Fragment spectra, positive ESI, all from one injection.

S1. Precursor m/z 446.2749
main peaks (> 15 %): 111.0442 [C6H7O2+] 129.0546 [C6H9O3+] 215.1280 [C11H19O4+] 429.2486 [C22H37O8+]
other peaks (≤ 15 %): 101.0599 [C5H9O2+] 147.0653 [C6H11O4+] 179.1066 [C11H15O2+] 197.1176 [C11H17O3+] 283.1920 301.2016 [C16H29O5+]
Call: [M+NH4]+ of C22H36O8; best candidate, uncertain: CC1(C)COC(=O)CCCCC(=O)OCC(C)(C)COC(=O)CCCCC(=O)OC1. RT 10.3 min.
Structure candidates for C22H36O8 [M+NH4]+, most likely first: CC1(C)COC(=O)CCCCC(=O)OCC(C)(C)COC(=O)CCCCC(=O)OC1 (0.65) | none of these (0.35)

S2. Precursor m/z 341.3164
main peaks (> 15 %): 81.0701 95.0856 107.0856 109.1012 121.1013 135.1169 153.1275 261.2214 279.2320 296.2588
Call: Precursor loses C2H7N to 296.2588. Fragments with one fitting formula: 153.1275 C10H17O+, 135.1169 C10H15+, 121.1013 C9H13+, 109.1012 C8H13+, 107.0856 C8H11+, 95.0856 C7H11+, 81.0701 C6H9+. Candidate ion formulas, none certain: C20H41N2O2+ 0.28. RT 10.4 min.

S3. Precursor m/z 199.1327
main peaks (> 15 %): 109.1013 [C8H13+] 199.1329 [C11H19O3+ (precursor)]
other peaks (≤ 15 %): 81.0701 [C6H9+] 83.0857 [C6H11+] 91.0543 [C7H7+] 93.0700 [C7H9+] 95.0857 [C7H11+] 119.0855 [C9H11+] 141.1387 170.1779
Call: Tentative composition C11H19O3+. RT 10.4 min.

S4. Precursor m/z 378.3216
main peaks (> 15 %): 81.0701 [C6H9+] 85.0649 [C5H9O+] 95.0857 [C7H11+] 126.0916 145.1225 [C8H17O2+] 185.1172 [C10H17O3+] 211.2057 233.1177 265.1435 378.3160
Call: Tentative composition C20H44NO5+. This scan alone may not settle the call. RT 10.4 min.

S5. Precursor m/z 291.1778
main peaks (> 15 %): 89.0598 203.0889 [C13H15S+] 291.1775 [C18H27OS+ (precursor)]
other peaks (≤ 15 %): 83.0857 [C6H11+] 85.1013 [C6H13+] 151.0966 175.0578 [C11H11S+] 189.0734 [C12H13S+] 217.1047 [C14H17S+] 231.1203 [C15H19S+]
Call: Tentative composition C18H27OS+. RT 10.4 min.

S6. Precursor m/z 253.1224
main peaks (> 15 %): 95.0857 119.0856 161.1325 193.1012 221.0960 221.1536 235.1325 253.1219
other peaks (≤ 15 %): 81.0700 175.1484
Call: Composition C17H17O2+; not identified further. This scan alone may not settle the call. RT 10.4 min.

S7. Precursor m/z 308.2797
main peaks (> 15 %): 89.0598 133.0859 151.0965 [C6H15O4+]
other peaks (≤ 15 %): 85.1013 [C6H13+] 107.0703 [C4H11O3+] 291.2531 [C16H35O4+]
Call: [M+NH4]+ of C16H34O4; a weak lead is 2-[2-(2-decoxyethoxy)ethoxy]ethanol, CCCCCCCCCCOCCOCCOCCO or something close to it. Likely class: Organooxygen compounds. RT 10.4 min.
Structure candidates for C16H34O4 [M+NH4]+, most likely first: 2-[2-(2-decoxyethoxy)ethoxy]ethanol, CCCCCCCCCCOCCOCCOCCO (0.56) | 2-[2-[2-(8-methylnonoxy)ethoxy]ethoxy]ethanol, CC(C)CCCCCCCOCCOCCOCCO (0.11) | none of these (0.33)

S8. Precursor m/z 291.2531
main peaks (> 15 %): 85.1013 [C6H13+] 89.0598 133.0860 151.0966 [C6H15O4+]
other peaks (≤ 15 %): 107.0703 [C4H11O3+] 175.0577 189.0733 203.0889 217.1048 231.1204
Call: [M+H]+ of C16H34O4; a weak lead is 2-[2-(2-decoxyethoxy)ethoxy]ethanol, CCCCCCCCCCOCCOCCOCCO or something close to it. RT 10.4 min.
Structure candidates for C16H34O4 [M+H]+, most likely first: 2-[2-(2-decoxyethoxy)ethoxy]ethanol, CCCCCCCCCCOCCOCCOCCO (0.55) | 2-[2-[2-(8-methylnonoxy)ethoxy]ethoxy]ethanol, CC(C)CCCCCCCOCCOCCOCCO (0.07) | 2-[2-[2-(3-methylnonoxy)ethoxy]ethoxy]ethanol, CCCCCCC(C)CCOCCOCCOCCO (0.03) | 2-[2-[2-(7-methylnonoxy)ethoxy]ethoxy]ethanol, CCC(C)CCCCCCOCCOCCOCCO (0.03) | none of these (0.32)

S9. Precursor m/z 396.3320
main peaks (> 15 %): 85.1013 [C6H13+] 89.0598 [C4H9O2+] 133.0860 [C6H13O3+] 239.1491 [C10H23O6+] 379.3058 [C20H43O6+]
other peaks (≤ 15 %): 151.0966 [C6H15O4+] 177.1124 [C8H17O4+] 195.1227 229.2164 273.2431
Call: [M+NH4]+ of C20H42O6; a weak lead is 2-[2-[2-[2-(2-decoxyethoxy)ethoxy]ethoxy]ethoxy]ethanol, CCCCCCCCCCOCCOCCOCCOCCOCCO or something close to it. RT 10.4 min.
Structure candidates for C20H42O6 [M+NH4]+, most likely first: 2-[2-[2-[2-(2-decoxyethoxy)ethoxy]ethoxy]ethoxy]ethanol, CCCCCCCCCCOCCOCCOCCOCCOCCO (0.51) | CCCCC(C)CCCCOCCOCCOCCOCCOCCO (0.06) | CCCCCCC(C)CCOCCOCCOCCOCCOCCO (0.05) | CC(C)CCCCCCCOCCOCCOCCOCCOCCO (0.04) | CCCCCC(C)CCCOCCOCCOCCOCCOCCO (0.04) | none of these (0.30)

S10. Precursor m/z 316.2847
main peaks (> 15 %): 88.0759 [C4H10NO+] 106.0864 [C4H12NO2+] 255.2320 [C16H31O2+] 316.2862 [C18H38NO3+ (precursor)]
other peaks (≤ 15 %): 81.0700 95.0857 [C7H11+] 109.1014 249.1854 271.2101 298.2742 [C18H36NO2+]
Call: [M+H]+ of C18H37NO3; a weak lead is N,N-bis(2-hydroxyethyl)tetradecanamide, CCCCCCCCCCCCCC(=O)N(CCO)CCO or something close to it. RT 10.5 min.
Structure candidates for C18H37NO3 [M+H]+, most likely first: N,N-bis(2-hydroxyethyl)tetradecanamide, CCCCCCCCCCCCCC(=O)N(CCO)CCO (0.53) | none of these (0.47)

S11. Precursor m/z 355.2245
main peaks (> 15 %): 81.0701 [C6H9+] 83.0858 [C6H11+] 95.0857 [C7H11+] 107.0857 [C8H11+] 109.1014 [C8H13+] 121.1011 [C9H13+] 123.1168 [C9H15+] 199.0733 [C11H12NaO2+] 337.2560 355.2265 [C21H32NaO3+ (precursor)]
Call: Tentative composition C21H32NaO3+. This scan alone may not settle the call. RT 10.5 min.

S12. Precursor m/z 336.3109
main peaks (> 15 %): 81.0701 [C6H9+] 83.0858 [C6H11+] 95.0856 [C7H11+] 109.1013 [C8H13+] 213.1852 245.2269 263.2368 280.2634 295.2089 301.2165
Call: Tentative composition C18H42NO4+. RT 10.5 min.

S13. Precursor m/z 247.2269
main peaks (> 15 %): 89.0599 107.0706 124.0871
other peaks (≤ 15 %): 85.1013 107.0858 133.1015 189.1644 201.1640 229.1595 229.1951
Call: C14H31O3+; most likely C14H30O3 as [M+H]+. No structure assigned. RT 10.5 min.

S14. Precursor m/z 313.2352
main peaks (> 15 %): 83.0494 [C5H7O+] 95.0857 [C7H11+] 101.0598 [C5H9O2+] 107.0856 [C8H11+] 111.0442 115.0754 [C6H11O2+] 129.0547 135.1170 [C10H15+] 153.1276 [C10H17O+] 313.2333 [C16H34NaO4+ (precursor)]
Call: C16H34NaO4+; most likely C16H34O4 as [M+Na]+. No structure assigned. This ion alone may not settle the call. RT 10.5 min.

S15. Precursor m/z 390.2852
main peaks (> 15 %): 103.0755 [C5H11O2+] 104.0788 156.1022 [C8H14NO2+] 278.0869
other peaks (≤ 15 %): 81.0702 [C6H9+] 95.0857 [C7H11+] 109.1013 [C8H13+] 135.1169 [C10H15+] 143.0705 [C7H11O3+] 143.1067 [C8H15O2+]
Call: Tentative composition C20H40NO6+. RT 10.5 min.

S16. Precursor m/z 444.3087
main peaks (> 15 %): 83.0857 [C6H11+] 101.0962 [C6H13O+] 199.0731 [C6H16O5P+] 299.1620 [C12H28O6P+] 399.2511 [C18H40O7P+]
other peaks (≤ 15 %): 93.0700 [C7H9+] 121.0650 [C8H9O+] 143.0105 [C2H8O5P+] 169.1226 [C10H17O2+] 315.1805
Call: C20H47NO7P+; most likely C20H43O7P as [M+NH4]+. No structure assigned. This scan alone may not settle the call. RT 10.5 min.

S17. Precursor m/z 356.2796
main peaks (> 15 %): 83.0857 [C6H11+] 89.0598 121.0649 [C8H9O+] 123.0805 [C8H11O+] 129.0911 [C7H13O2+] 165.0912 [C10H13O2+] 221.1539 227.1279 [C12H19O4+] 320.2563 321.2422 [C20H33O3+]
Call: C20H38NO4+; most likely C20H34O4 as [M+NH4]+. No structure assigned. RT 10.5 min.
Structure candidates for C20H34O4 [M+NH4]+, most likely first: CC(C)(C)CC(C)(C)c1ccc(OCCOCCOCCO)cc1 (0.49) | none of these (0.51)

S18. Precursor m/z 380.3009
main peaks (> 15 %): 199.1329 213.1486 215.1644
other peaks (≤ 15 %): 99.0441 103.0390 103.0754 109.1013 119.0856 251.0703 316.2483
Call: C19H42NO6+; most likely C19H38O6 as [M+NH4]+. No structure assigned. Some main peaks are unassigned, so the spectrum may be mixed. RT 10.5 min.

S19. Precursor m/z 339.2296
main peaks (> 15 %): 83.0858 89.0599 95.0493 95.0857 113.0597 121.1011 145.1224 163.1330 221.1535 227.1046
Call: Fragments with one fitting formula: 163.1330 C8H19O3+, 145.1224 C8H17O2+, 121.1011 C9H13+, 113.0597 C6H9O2+, 95.0857 C7H11+, 95.0493 C6H7O+, 89.0599 C4H9O2+, 83.0858 C6H11+. Often a marker: 89.0599 (polyethylene glycol unit); isomers are possible. Candidate ion formulas, none certain: C16H36O5P+ 0.16; C21H32NaO2+ 0.09. RT 10.5 min.

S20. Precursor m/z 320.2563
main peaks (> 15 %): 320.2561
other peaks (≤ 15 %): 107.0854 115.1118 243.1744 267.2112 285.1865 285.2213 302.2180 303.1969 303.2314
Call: Composition C18H35NNaO2+; not identified further. This ion alone may not settle the call. RT 10.5 min.

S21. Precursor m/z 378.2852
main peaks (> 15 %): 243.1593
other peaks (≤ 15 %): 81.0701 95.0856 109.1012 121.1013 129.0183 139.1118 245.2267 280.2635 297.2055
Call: Composition C19H40NO6+; not identified further. This scan alone may not settle the call. Some main peaks are unassigned, so the spectrum may be mixed. RT 10.6 min.

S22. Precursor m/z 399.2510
main peaks (> 15 %): 83.0858 [C6H11+] 101.0962 [C6H13O+ from *CCOCCCC] 143.0105 [C2H8O5P+] 199.0732 [C6H16O5P+] 296.2952 299.1622 [C12H28O6P+ from *OP(=O)(OCCOCCCC)OCCOCCCC] 399.2539 [C18H40O7P+ (precursor)]
other peaks (≤ 15 %): 93.0700 [C7H9+] 98.9842 [H4O4P+] 109.1013 [C8H13+]
Call: [M+H]+ of C18H39O7P, probably Tri(butoxyethyl)phosphate, CCCCOCCOP(=O)(OCCOCCCC)OCCOCCCC. RT 10.6 min.
Structure candidates for C18H39O7P [M+H]+, most likely first: Tri(butoxyethyl)phosphate, CCCCOCCOP(=O)(OCCOCCCC)OCCOCCCC (0.89) | none of these (0.11)

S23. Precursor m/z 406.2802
main peaks (> 15 %): 129.0183 [C5H5O4+] 185.0811 [C9H13O4+] 213.1487 [C12H21O3+] 259.1541 [C13H23O5+]
other peaks (≤ 15 %): 81.0700 [C6H9+] 111.0077 [C5H3O3+] 139.0026 157.0136 [C6H5O5+] 199.1328 [C11H19O3+] 289.2003 [C15H29O5+]
Call: [M+NH4]+ of C20H36O7; a weak lead is CCCCCCOC(=O)C(O)(CC(=O)OCCCC)CC(=O)OCCCC or something close to it. RT 10.6 min.
Structure candidates for C20H36O7 [M+NH4]+, most likely first: CCCCCCOC(=O)C(O)(CC(=O)OCCCC)CC(=O)OCCCC (0.18) | CCCCCCOC(=O)CC(O)(CC(=O)OCCCC)C(=O)OCCCC (in silico) (0.04) | none of these (0.78)

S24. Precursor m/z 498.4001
main peaks (> 15 %): 89.0599 [C4H9O2+] 133.0862 [C6H13O3+] 327.2018 [C14H31O8+]
other peaks (≤ 15 %): 85.1014 [C6H13+] 87.0442 [C4H7O2+] 131.1066 [C7H15O2+] 177.1126 [C8H17O4+] 195.1224 [C8H19O5+] 207.1017 [C12H15O3+] 229.2160 [C14H29O2+]
Call: [M+NH4]+ of C25H52O8; a weak lead is CCCCCCCCCCCOCCOCCOCCOCCOCCOCCOCCO or something close to it. RT 10.6 min.

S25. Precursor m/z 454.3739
main peaks (> 15 %): 85.1014 [C6H13+] 89.0598 [C4H9O2+] 131.1068 [C7H15O2+] 133.0860 [C6H13O3+] 229.2165 [C14H29O2+]
other peaks (≤ 15 %): 87.0442 [C4H7O2+] 156.1021 [C8H14NO2+] 177.1126 [C8H17O4+] 283.1753 [C12H27O7+] 437.3478 [C23H49O7+]
Call: [M+NH4]+ of C23H48O7; a weak lead is CCCCCCCCCCCOCCOCCOCCOCCOCCOCCO or something close to it. RT 10.6 min.

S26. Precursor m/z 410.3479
main peaks (> 15 %): 85.1014 [C6H13+] 89.0598 229.2165 393.3214 [C21H45O6+]
other peaks (≤ 15 %): 83.0858 [C6H11+] 87.0442 [C4H7O2+] 131.1067 [C7H15O2+] 133.0860 273.2425 287.2584
Call: [M+NH4]+ of C21H44O6; a weak lead is 2-[2-[2-[2-(2-undecoxyethoxy)ethoxy]ethoxy]ethoxy]ethanol, CCCCCCCCCCCOCCOCCOCCOCCOCCO or something close to it. RT 10.6 min.

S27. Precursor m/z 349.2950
main peaks (> 15 %): 85.1014 [C6H13+] 89.0598
other peaks (≤ 15 %): 83.0857 [C6H11+] 85.0650 [C5H9O+] 87.0442 [C4H7O2+] 95.0857 [C7H11+] 99.1169 [C7H15+] 103.0754 [C5H11O2+] 131.1066 [C7H15O2+] 133.0859
Call: C19H41O5+; most likely C19H40O5 as [M+H]+. No structure assigned. RT 10.7 min.
Structure candidates for C19H40O5 [M+H]+, most likely first: CCCCCCCCCCOCCOCCOCCOCC(C)O (in silico) (0.08) | CCCCCCCCCCOCC(C)OCCOCCOCCO (in silico) (0.03) | CCCCCCCCCCOCCOCCOCCOCCCO (in silico) (0.03) | none of these (0.86)

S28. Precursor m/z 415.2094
main peaks (> 15 %): 119.0857 [C9H11+]
other peaks (≤ 15 %): 81.0702 [C6H9+] 93.0701 [C7H9+] 95.0857 [C7H11+] 107.0858 [C8H11+] 109.1013 [C8H13+] 133.1010 [C10H13+] 135.0807 [C9H11O+] 201.1483 [C11H21O3+] 272.1572
Call: C22H32NaO6+; most likely C22H32O6 as [M+Na]+. No structure assigned. This scan alone may not settle the call. RT 10.7 min.

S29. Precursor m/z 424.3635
main peaks (> 15 %): 85.1014 [C6H13+] 89.0599 133.0861 239.1491 [C10H23O6+] 407.3374 [C22H47O6+]
other peaks (≤ 15 %): 97.1015 [C7H13+] 143.0857 [C11H11+] 151.0970 [C6H15O4+] 177.1125 189.0916
Call: [M+NH4]+ of C22H46O6; probably Laureth-5, CCCCCCCCCCCCOCCOCCOCCOCCOCCO or a near isomer. RT 10.7 min.
Structure candidates for C22H46O6 [M+NH4]+, most likely first: Laureth-5, CCCCCCCCCCCCOCCOCCOCCOCCOCCO (0.80) | none of these (0.20)

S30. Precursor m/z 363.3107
main peaks (> 15 %): 85.1014 [C6H13+] 89.0599 133.0861 195.1228 [C8H19O5+]
other peaks (≤ 15 %): 90.9768 93.0700 [C7H9+] 95.0854 [C7H11+] 177.1124 277.2167 363.3112 [C20H43O5+ (precursor)]
Call: [M+H]+ of C20H42O5; a weak lead is 3,6,9,12-Tetraoxatetracosan-1-ol, CCCCCCCCCCCCOCCOCCOCCOCCO or something close to it. Likely class: Organooxygen compounds. RT 10.7 min.
Structure candidates for C20H42O5 [M+H]+, most likely first: 3,6,9,12-Tetraoxatetracosan-1-ol, CCCCCCCCCCCCOCCOCCOCCOCCO (0.30) | 2-[2-[2-[2-(3-methylundecoxy)ethoxy]ethoxy]ethoxy]ethanol, CCCCCCCCC(C)CCOCCOCCOCCOCCO (0.03) | none of these (0.67)

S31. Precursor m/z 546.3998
main peaks (> 15 %): 85.1014 [C6H13+] 89.0599 121.0649 [C8H9O+] 133.0860 165.0912 [C10H13O2+] 177.1124 247.2059 [C17H27O+] 291.2321 [C19H31O2+] 403.2335 [C20H35O8+] 529.3740 [C29H53O8+]
Call: [M+NH4]+ of C29H52O8; a weak lead is CCCCCCCCCc1ccc(OCCOCCOCCOCCOCCOCCOCCO)cc1 or something close to it. RT 10.8 min.
Structure candidates for C29H52O8 [M+NH4]+, most likely first: CCCCCCCCCc1ccc(OCCOCCOCCOCCOCCOCCOCCO)cc1 (0.22) | CCCCCCC(C)(C)c1ccc(OCCOCCOCCOCCOCCOCCOCCO)cc1 (0.18) | none of these (0.60)

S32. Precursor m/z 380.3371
main peaks (> 15 %): 85.1014 [C6H13+] 89.0599 133.0860 195.1229 [C8H19O5+] 363.3110 [C20H43O5+]
other peaks (≤ 15 %): 99.1171 107.0705 [C4H11O3+] 111.1166 [C8H15+] 151.0968 [C6H15O4+] 177.1124
Call: [M+NH4]+ of C20H42O5; probably 3,6,9,12-Tetraoxatetracosan-1-ol, CCCCCCCCCCCCOCCOCCOCCOCCO or a near isomer. Likely class: Organooxygen compounds. RT 10.8 min.
Structure candidates for C20H42O5 [M+NH4]+, most likely first: 3,6,9,12-Tetraoxatetracosan-1-ol, CCCCCCCCCCCCOCCOCCOCCOCCO (0.83) | 2-[2-[2-[2-(3-methylundecoxy)ethoxy]ethoxy]ethoxy]ethanol, CCCCCCCCC(C)CCOCCOCCOCCOCCO (0.06) | none of these (0.11)

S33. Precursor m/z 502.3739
main peaks (> 15 %): 85.1013 [C6H13+] 89.0598 121.0649 [C8H9O+] 133.0860 165.0912 [C10H13O2+] 177.1124 247.2059 [C17H27O+] 291.2320 359.2066 [C18H31O7+] 485.3478 [C27H49O7+]
Call: [M+NH4]+ of C27H48O7; a weak lead is CCCCCCCCCc1ccc(OCCOCCOCCOCCOCCOCCO)cc1 or something close to it. RT 10.8 min.
Structure candidates for C27H48O7 [M+NH4]+, most likely first: CCCCCCC(C)(C)c1ccc(OCCOCCOCCOCCOCCOCCO)cc1 (0.21) | CCCCCCCCCc1ccc(OCCOCCOCCOCCOCCOCCO)cc1 (0.14) | none of these (0.65)

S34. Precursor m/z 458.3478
main peaks (> 15 %): 85.1013 [C6H13+] 89.0598 121.0648 [C8H9O+] 133.0860 165.0911 [C10H13O2+] 209.1173 [C12H17O3+] 247.2057 [C17H27O+] 291.2320 315.1805 [C16H27O6+] 441.3212 [C25H45O6+]
Call: [M+NH4]+ of C25H44O6; a weak lead is CCCCCCCCCc1ccc(OCCOCCOCCOCCOCCO)cc1 or something close to it. RT 10.8 min.
Structure candidates for C25H44O6 [M+NH4]+, most likely first: CCCCCCC(C)(C)c1ccc(OCCOCCOCCOCCOCCO)cc1 (0.28) | CCCCCCCCCc1ccc(OCCOCCOCCOCCOCCO)cc1 (0.14) | none of these (0.58)

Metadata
Source given for the study: environmental samples
Mass spectrometer: Q Exactive
Material: reef water dissolved organic matter
Setting: coral reef
Study: Moorea2021 Diel PearlJam Recharge
MassIVE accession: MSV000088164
